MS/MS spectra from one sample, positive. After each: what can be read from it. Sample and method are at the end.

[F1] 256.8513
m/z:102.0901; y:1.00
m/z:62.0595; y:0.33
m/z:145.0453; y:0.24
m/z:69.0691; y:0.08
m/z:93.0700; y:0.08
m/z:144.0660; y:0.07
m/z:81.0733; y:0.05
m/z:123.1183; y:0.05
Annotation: Not annotated. It comes off at 646 s.

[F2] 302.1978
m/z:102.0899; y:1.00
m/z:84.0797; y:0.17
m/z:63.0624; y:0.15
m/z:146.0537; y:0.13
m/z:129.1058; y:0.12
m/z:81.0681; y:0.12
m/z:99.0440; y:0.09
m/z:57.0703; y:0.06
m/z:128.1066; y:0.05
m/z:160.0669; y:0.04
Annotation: Main product ions: 102.0899 C5H12NO+, 84.0797 C5H10N+, 81.0681 C6H9+. Likely formula C15H27NO5 ([M+H]+, ion C15H28NO5+). Confidence 0.84. It comes off at 670 s.

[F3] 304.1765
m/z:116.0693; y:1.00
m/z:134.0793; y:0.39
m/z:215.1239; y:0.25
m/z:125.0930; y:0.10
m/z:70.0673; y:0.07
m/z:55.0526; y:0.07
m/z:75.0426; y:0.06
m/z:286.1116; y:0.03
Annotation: Assigned ions: 134.0793 C5H12NO3+, 116.0693 C5H10NO2+, 75.0426 C3H7O2+, 55.0526 C4H7+. Likely formula C14H25NO6 ([M+H]+, ion C14H26NO6+). Confidence 0.81. It comes off at 850 s.

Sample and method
Species: Vibrio cholerae
Acquired on: 6530A Q-TOF LC/MS
Study design: Untargeted metabolomics of Vibrio cholerae grown as planktonic cells or biofilm and exposed to a sublethal dose of silver nanoparticles or left unexposed. The design has four groups (growth mode by AgNP exposure) to test whether the metabolic response depends on growth mode.
Medium: Lysogeny Broth
Strain: O1 El Tor A1552 smooth variant
Project: Vibrio cholerae in planktonic and biofilm growth modes exposed to Ag nanoparticles
